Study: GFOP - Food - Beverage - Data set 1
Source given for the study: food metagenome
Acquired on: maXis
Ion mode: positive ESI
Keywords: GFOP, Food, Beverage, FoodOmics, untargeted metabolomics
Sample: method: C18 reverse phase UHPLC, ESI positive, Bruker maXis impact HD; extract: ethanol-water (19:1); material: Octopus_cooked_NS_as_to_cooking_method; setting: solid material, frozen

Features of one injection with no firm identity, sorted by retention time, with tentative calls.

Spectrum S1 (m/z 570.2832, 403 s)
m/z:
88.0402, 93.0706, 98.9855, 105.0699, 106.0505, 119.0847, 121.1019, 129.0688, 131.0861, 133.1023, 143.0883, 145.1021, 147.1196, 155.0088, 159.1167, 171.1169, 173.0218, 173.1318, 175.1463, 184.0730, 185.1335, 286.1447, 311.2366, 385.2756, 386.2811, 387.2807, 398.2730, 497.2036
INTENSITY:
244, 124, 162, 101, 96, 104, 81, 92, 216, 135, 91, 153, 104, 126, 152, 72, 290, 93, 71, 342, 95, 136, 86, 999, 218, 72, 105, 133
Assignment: Probably LPS 22:6, C28H44NO9P, as [M+H]+.
Annotated peaks: 88.0402: C3H6NO2+ | 93.0706: C7H9+ | 105.0699: C8H9+ | 106.0505: C3H8NO3+ | 121.1019: C9H13+ | 131.0861: C10H11+ | 133.1023: C10H13+ | 145.1021: C11H13+ | 159.1167: C12H15+ | 171.1169: C13H15+ | 173.0218: C3H10O6P+ | 184.0730: C5H15NO4P+ | 185.1335: C14H17+ | 286.1447: C17H20NO3+ | 385.2756: C25H37O3+

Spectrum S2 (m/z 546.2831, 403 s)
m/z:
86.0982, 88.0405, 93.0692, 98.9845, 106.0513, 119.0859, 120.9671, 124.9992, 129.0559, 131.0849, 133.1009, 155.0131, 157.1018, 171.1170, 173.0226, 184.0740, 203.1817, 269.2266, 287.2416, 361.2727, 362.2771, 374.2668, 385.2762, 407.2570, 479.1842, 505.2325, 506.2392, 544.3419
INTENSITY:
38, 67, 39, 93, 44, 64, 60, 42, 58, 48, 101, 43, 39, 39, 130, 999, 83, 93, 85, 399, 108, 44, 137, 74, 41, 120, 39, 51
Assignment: Likely formula C26H44NO9P ([M+H]+, ion C26H45NO9P+). Class: Glycerophospholipids. A better scan would help confirm this.
Annotated peaks: 98.9845: H4O4P+ | 119.0859: C9H11+ | 124.9992: C2H6O4P+ | 129.0559: C6H9O3+ | 131.0849: C10H11+ | 133.1009: C10H13+ | 184.0740: C5H15NO4P+ | 269.2266: C20H29+ | 385.2762: C25H37O3+ | 407.2570: C20H40O6P+

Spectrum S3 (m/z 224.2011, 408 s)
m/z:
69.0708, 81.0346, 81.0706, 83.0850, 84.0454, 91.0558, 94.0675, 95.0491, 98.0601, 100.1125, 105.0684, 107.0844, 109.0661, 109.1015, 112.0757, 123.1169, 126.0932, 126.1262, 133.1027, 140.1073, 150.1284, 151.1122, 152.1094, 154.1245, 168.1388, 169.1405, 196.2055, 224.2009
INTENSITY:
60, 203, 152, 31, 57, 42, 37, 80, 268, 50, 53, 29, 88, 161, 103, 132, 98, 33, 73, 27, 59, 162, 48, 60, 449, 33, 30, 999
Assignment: Probably FA 10:2 amide of isobutylamine, C14H25NO, as [M+H]+.
Annotated peaks: 69.0708: C5H9+ | 81.0346: C5H5O+ | 81.0706: C6H9+ | 83.0850: C6H11+ | 84.0454: C4H6NO+ | 95.0491: C6H7O+ | 98.0601: C5H8NO+ | 100.1125: C6H14N+ | 109.1015: C8H13+ | 112.0757: C6H10NO+ | 123.1169: C9H15+ | 140.1073: C8H14NO+ (loss of C6H12) | 150.1284: C10H16N+ (loss of C4H10O) | 151.1122: C10H15O+ (loss of C4H11N) | 168.1388: C10H18NO+ (loss of C4H8) | 196.2055: C13H26N+ (loss of CO) | 224.2009: C14H26NO+ (precursor)

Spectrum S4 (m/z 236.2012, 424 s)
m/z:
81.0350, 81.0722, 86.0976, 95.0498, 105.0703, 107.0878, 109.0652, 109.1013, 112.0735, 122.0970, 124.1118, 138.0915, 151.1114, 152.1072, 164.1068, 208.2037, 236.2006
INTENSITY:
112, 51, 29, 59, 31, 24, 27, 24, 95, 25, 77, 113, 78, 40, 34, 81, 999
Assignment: Probably FA 10:2 amide of piperidine, C15H25NO, as [M+H]+.
Annotated peaks: 86.0976: C5H12N+ | 95.0498: C6H7O+ | 105.0703: C8H9+ | 109.0652: C7H9O+ | 109.1013: C8H13+ | 122.0970: C8H12N+ | 124.1118: C8H14N+ | 138.0915: C8H12NO+ (loss of C7H14) | 151.1114: C10H15O+ (loss of C5H11N) | 152.1072: C9H14NO+ (loss of C6H12) | 164.1068: C10H14NO+ (loss of C5H12) | 236.2006: C15H26NO+ (precursor)

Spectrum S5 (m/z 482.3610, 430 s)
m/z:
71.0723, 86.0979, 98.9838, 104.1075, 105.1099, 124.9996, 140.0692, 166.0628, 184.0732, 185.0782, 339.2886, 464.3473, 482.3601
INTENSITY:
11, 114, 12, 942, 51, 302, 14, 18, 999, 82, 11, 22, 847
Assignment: Probably LPC O-16:0, C24H52NO6P, as [M+H]+.
Annotated peaks: 104.1075: C5H14NO+ | 124.9996: C2H6O4P+ | 184.0732: C5H15NO4P+ | 482.3601: C24H53NO6P+ (precursor)

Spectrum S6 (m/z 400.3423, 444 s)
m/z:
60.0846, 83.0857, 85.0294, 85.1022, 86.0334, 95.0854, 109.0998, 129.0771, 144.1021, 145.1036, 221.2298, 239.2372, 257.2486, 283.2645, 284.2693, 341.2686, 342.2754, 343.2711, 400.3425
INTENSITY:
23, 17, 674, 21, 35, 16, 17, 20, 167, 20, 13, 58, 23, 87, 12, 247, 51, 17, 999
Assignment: Composition C23H46NO4+; not identified further. Class: Fatty Acyls. A better scan would help confirm this.
Annotated peaks: 85.0294: C4H5O2+ | 144.1021: C7H14NO2+ | 239.2372: C16H31O+ | 283.2645: C18H35O2+ | 341.2686: C20H37O4+ (loss of C3H9N) | 400.3425: C23H46NO4+ (precursor)

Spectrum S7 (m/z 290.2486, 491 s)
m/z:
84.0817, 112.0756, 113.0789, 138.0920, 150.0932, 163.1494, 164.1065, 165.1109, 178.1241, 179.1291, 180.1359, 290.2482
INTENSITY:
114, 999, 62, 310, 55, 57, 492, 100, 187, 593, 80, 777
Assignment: A weak lead: FA 14:3 amide of piperidine, C19H31NO, [M+H]+. A better scan would help confirm this.
Annotated peaks: 84.0817: C5H10N+ | 112.0756: C6H10NO+ | 138.0920: C8H12NO+ | 163.1494: C12H19+ | 164.1065: C10H14NO+ | 290.2482: C19H32NO+ (precursor)

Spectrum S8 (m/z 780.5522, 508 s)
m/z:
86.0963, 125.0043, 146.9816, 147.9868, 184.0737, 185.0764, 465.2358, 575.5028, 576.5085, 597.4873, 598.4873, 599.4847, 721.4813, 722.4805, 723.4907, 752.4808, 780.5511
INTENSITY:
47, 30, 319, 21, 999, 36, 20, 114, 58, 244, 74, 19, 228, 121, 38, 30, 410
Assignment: Best ion formula, uncertain: C42H80NNaO8P+.
Annotated peaks: 86.0963: C5H12N+ | 146.9816: C2H5NaO4P+ | 721.4813: C39H71NaO8P+ (loss of C3H9N) | 780.5511: C42H80NNaO8P+ (precursor)

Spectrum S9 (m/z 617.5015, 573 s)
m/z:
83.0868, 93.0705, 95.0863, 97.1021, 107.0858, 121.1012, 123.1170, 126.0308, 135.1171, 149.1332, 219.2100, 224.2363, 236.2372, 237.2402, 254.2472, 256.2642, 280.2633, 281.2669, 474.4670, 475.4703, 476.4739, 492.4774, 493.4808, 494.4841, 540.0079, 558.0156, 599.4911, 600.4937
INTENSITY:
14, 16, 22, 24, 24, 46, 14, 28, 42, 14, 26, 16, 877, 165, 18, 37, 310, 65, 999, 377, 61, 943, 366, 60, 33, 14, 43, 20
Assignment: Likely formula C34H69N2O5P ([M+H]+, ion C34H70N2O5P+).
Annotated peaks: 121.1012: C9H13+ | 135.1171: C10H15+ | 236.2372: C16H30N+ | 280.2633: C18H34NO+ | 474.4670: C32H60NO+ | 492.4774: C32H62NO2+ | 599.4911: C34H68N2O4P+ (loss of H2O)
Ranked candidates for C34H69N2O5P [M+H]+: CCCCCCCCCCCC=CC(O)C(COP(=O)(O)CCN)NC(=O)CCCCCCCCCCCCCCC (in silico) 0.14 | other 0.86

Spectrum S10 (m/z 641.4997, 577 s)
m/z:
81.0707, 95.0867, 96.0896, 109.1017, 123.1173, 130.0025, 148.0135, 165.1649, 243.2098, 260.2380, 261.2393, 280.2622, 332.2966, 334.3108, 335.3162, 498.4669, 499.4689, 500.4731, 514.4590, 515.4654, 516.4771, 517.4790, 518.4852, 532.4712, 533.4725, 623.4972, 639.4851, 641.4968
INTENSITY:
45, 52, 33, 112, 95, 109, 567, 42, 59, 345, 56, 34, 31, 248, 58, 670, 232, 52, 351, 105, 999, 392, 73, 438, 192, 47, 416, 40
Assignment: By mass alone: 123.1173 C9H15+, 109.1017 C8H13+.

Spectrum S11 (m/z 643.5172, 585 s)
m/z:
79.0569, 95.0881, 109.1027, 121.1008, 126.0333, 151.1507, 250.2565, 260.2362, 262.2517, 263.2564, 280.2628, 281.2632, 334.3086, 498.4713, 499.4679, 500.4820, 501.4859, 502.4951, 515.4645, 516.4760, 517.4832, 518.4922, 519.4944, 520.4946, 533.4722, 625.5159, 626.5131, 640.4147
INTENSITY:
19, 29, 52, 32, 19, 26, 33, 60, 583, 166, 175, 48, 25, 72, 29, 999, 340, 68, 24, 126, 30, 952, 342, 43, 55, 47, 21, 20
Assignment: [M+H]+ of C36H71N2O5P; a weak lead is CCCCCCCCCC=CCCC=CC(O)C(COP(=O)(O)CCN)NC(=O)CCCCCCCCCCCCCCC or something close to it. Class: Sphingolipids.
Annotated peaks: 500.4820: C34H62NO+ | 518.4922: C34H64NO2+ | 533.4722: C31H66O4P+
Ranked candidates for C36H71N2O5P [M+H]+: CCCCCCCCCC=CCCC=CC(O)C(COP(=O)(O)CCN)NC(=O)CCCCCCCCCCCCCCC 0.44 | other 0.56

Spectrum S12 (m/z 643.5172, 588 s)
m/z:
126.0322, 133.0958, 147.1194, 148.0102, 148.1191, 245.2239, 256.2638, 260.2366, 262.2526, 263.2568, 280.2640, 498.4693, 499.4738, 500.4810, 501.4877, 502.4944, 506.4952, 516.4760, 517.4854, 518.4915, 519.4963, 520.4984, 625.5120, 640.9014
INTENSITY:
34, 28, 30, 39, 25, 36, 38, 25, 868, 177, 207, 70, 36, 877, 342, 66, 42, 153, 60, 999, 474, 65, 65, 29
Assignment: Composition C36H72N2O5P+; not identified further.

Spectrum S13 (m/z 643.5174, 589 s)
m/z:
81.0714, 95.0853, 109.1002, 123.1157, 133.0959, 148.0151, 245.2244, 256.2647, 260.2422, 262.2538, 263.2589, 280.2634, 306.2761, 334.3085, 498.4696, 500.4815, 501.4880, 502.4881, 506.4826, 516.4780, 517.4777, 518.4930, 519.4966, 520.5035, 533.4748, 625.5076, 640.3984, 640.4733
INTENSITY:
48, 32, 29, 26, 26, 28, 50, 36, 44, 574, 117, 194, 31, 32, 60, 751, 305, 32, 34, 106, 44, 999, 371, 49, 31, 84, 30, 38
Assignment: [M+H]+ of C36H71N2O5P; a weak lead is CCCCCCCCCC=CCCC=CC(O)C(COP(=O)(O)CCN)NC(=O)CCCCCCCCCCCCCCC or something close to it.
Annotated peaks: 262.2538: C18H32N+ | 280.2634: C18H34NO+ | 498.4696: C34H60NO+ | 516.4780: C34H62NO2+ | 518.4930: C34H64NO2+ | 625.5076: C36H70N2O4P+ (loss of H2O)
Ranked candidates for C36H71N2O5P [M+H]+: CCCCCCCCCC=CCCC=CC(O)C(COP(=O)(O)CCN)NC(=O)CCCCCCCCCCCCCCC 0.44 | other 0.56

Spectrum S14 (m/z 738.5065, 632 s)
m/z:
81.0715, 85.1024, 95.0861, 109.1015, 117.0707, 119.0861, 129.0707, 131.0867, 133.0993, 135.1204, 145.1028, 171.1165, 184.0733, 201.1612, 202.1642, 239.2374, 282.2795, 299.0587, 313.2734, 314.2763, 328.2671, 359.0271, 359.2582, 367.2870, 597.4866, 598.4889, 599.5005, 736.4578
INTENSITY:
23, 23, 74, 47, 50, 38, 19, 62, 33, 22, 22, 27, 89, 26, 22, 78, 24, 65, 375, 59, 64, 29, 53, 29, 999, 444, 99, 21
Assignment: Composition C41H73NO8P+; not identified further.

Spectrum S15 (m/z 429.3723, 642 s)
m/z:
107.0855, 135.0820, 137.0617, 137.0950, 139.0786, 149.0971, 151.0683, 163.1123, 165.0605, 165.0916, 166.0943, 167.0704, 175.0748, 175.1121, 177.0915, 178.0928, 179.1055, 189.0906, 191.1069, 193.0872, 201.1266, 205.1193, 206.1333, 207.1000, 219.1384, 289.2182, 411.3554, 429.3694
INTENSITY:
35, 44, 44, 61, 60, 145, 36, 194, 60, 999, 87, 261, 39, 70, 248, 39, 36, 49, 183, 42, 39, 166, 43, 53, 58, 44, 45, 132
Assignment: Best ion formula, uncertain: C29H49O2+.
Annotated peaks: 149.0971: C10H13O+ | 163.1123: C11H15O+ | 165.0916: C10H13O2+ | 175.1121: C12H15O+ | 177.0915: C11H13O2+ | 189.0906: C12H13O2+ | 191.1069: C12H15O2+ | 219.1384: C14H19O2+ | 429.3694: C29H49O2+ (precursor)
Ranked candidates: Cc1c(C)c2c(c(C)c1O)C=CC(C)(CCCC(C)CCCC(C)CCCC(C)C)O2 as [M+H]+ 0.30 | Tocopherylquinone, CC1=C(C)C(=O)C(CCC(C)(O)CCCC(C)CCCC(C)CCCC(C)C)=C(C)C1=O as [M+H-H2O]+ 0.07 | other 0.63

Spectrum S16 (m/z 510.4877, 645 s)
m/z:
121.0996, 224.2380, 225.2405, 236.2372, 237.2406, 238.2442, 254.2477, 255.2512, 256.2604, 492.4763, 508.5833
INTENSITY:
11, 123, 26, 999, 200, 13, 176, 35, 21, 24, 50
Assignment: Probably Cer 32:1;O2, C32H63NO3, as [M+H]+.
Annotated peaks: 224.2380: C15H30N+ | 236.2372: C16H30N+ | 254.2477: C16H32NO+

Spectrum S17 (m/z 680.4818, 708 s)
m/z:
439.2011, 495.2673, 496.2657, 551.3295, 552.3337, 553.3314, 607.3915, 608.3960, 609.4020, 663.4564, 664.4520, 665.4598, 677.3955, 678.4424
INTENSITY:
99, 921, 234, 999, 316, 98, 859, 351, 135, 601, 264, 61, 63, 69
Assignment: Best ion formula, uncertain: C42H67NO4P+.
Annotated peaks: 495.2673: C30H40O4P+ | 551.3295: C34H48O4P+ | 607.3915: C38H56O4P+ (loss of C4H11N) | 663.4564: C42H64O4P+ (loss of NH3) | 664.4520: C41H63NO4P+ (loss of CH4)

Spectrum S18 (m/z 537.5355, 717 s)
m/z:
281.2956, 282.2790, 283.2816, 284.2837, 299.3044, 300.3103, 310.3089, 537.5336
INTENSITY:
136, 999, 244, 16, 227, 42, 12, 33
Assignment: [M+H]+ of C34H68N2O2; a weak lead is N-[2-(hexadecanoylamino)ethyl]hexadecanamide, CCCCCCCCCCCCCCCC(=O)NCCNC(=O)CCCCCCCCCCCCCCC or something close to it.
Annotated peaks: 281.2956: C18H37N2+ | 282.2790: C18H36NO+ | 537.5336: C34H69N2O2+ (precursor)
Ranked candidates for C34H68N2O2 [M+H]+: N-[2-(hexadecanoylamino)ethyl]hexadecanamide, CCCCCCCCCCCCCCCC(=O)NCCNC(=O)CCCCCCCCCCCCCCC 0.68 | other 0.32

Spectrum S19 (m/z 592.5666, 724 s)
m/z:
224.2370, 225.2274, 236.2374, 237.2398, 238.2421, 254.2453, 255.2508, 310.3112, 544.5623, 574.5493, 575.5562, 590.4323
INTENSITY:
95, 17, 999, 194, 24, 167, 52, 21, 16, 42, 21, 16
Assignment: A weak lead: Cer 38:2;O2, C38H73NO3, [M+H]+. A better scan would help confirm this.
Annotated peaks: 224.2370: C15H30N+ | 236.2374: C16H30N+

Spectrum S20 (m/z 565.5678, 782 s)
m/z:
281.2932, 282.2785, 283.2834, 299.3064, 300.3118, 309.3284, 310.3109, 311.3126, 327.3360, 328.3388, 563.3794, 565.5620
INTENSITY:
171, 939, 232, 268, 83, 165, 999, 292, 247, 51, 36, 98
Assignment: [M+H]+ of C36H72N2O2; a weak lead is N-[2-(hexadecanoylamino)ethyl]octadecanamide, CCCCCCCCCCCCCCCCCC(=O)NCCNC(=O)CCCCCCCCCCCCCCC or something close to it.

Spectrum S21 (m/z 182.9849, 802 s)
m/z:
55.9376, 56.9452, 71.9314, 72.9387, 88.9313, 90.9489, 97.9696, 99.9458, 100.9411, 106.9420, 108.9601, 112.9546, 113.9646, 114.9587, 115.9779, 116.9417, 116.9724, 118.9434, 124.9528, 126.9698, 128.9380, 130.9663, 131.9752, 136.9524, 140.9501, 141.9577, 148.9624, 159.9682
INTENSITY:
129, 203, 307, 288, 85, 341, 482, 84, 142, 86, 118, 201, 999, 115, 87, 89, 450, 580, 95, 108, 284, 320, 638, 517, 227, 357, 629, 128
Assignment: Likely inorganic or metal-containing ion.
